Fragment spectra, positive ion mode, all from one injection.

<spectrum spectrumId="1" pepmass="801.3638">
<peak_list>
  <p mz="126.055" intensity="20" assignment="C6H8NO2+"/>
  <p mz="127.054" intensity="6" assignment="C10H7+"/>
  <p mz="138.055" intensity="57" assignment="C7H8NO2+"/>
  <p mz="139.060" intensity="4"/>
  <p mz="144.066" intensity="6" assignment="C6H10NO3+"/>
  <p mz="168.065" intensity="45" assignment="C8H10NO3+"/>
  <p mz="169.068" intensity="5"/>
  <p mz="171.077" intensity="3"/>
  <p mz="183.154" intensity="4"/>
  <p mz="186.077" intensity="22" assignment="C8H12NO4+"/>
  <p mz="187.079" intensity="3"/>
  <p mz="189.085" intensity="3"/>
  <p mz="204.087" intensity="100" assignment="C8H14NO5+"/>
  <p mz="205.092" intensity="8"/>
  <p mz="211.142" intensity="3"/>
  <p mz="312.150" intensity="3"/>
  <p mz="366.140" intensity="22" assignment="C14H24NO10+"/>
  <p mz="367.140" intensity="5"/>
  <p mz="425.238" intensity="4"/>
  <p mz="430.194" intensity="3"/>
  <p mz="512.267" intensity="3"/>
  <p mz="513.229" intensity="3"/>
  <p mz="528.193" intensity="9" assignment="C20H34NO15+"/>
  <p mz="529.202" intensity="4"/>
  <p mz="598.313" intensity="4"/>
  <p mz="622.043" intensity="5"/>
  <p mz="626.315" intensity="6" assignment="C26H48N3O14+"/>
  <p mz="627.322" intensity="3"/>
  <p mz="639.310" intensity="3"/>
  <p mz="639.814" intensity="3"/>
  <p mz="644.043" intensity="3"/>
  <p mz="720.339" intensity="5" assignment="C28H54N3O18+ (C4H3NO lost)"/>
  <p mz="721.366" intensity="3"/>
  <p mz="739.354" intensity="3"/>
  <p mz="739.398" intensity="4"/>
  <p mz="742.346" intensity="3"/>
</peak_list>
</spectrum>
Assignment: Likely formula C32H56N4O19 ([M+H]+, ion C32H57N4O19+). Likely class: Organooxygen compounds. Confidence 0.90. Elutes at 3.4 min.

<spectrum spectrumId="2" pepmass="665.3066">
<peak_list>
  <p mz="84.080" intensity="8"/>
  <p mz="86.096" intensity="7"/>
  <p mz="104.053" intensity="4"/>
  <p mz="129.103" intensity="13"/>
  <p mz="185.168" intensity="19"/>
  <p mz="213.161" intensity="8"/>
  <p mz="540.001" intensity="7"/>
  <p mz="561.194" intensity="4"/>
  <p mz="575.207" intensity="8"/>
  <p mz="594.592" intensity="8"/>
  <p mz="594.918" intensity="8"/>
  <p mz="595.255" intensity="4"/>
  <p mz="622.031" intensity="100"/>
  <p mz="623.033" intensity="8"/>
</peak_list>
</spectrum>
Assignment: Low-mass fragments fit 129.103 C6H13N2O+, 86.096 C5H12N+. No formula scored well. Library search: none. Elutes at 4.1 min.

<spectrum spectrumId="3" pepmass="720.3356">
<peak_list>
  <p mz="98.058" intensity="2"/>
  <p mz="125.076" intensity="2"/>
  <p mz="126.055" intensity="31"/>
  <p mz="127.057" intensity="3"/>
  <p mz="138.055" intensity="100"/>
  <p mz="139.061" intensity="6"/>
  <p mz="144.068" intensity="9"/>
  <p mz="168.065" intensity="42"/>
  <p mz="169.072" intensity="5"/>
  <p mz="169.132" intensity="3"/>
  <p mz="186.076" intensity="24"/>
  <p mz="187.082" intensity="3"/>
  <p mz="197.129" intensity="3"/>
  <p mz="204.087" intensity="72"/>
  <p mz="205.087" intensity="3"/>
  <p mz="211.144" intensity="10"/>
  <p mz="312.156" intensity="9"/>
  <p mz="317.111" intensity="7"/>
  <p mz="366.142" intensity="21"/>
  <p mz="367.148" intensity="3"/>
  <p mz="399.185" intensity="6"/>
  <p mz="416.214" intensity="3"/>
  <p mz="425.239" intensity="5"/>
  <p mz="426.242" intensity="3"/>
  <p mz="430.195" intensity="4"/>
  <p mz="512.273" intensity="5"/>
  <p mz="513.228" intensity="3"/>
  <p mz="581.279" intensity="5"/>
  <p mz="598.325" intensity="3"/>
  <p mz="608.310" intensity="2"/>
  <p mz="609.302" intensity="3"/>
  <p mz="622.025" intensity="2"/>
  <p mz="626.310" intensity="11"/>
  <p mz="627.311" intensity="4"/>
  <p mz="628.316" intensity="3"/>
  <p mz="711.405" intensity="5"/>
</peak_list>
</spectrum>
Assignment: Low-mass fragments fit 169.072 C6H9N4O2+, 138.055 C7H8NO2+, 126.055 C6H8NO2+. No formula scored well. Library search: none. Elutes at 3.4 min.

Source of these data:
Source given for the study: food metagenome
Instrument: maXis
Run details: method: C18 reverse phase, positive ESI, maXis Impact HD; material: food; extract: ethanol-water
Dataset: GFOP - Food - Plate1-26;28
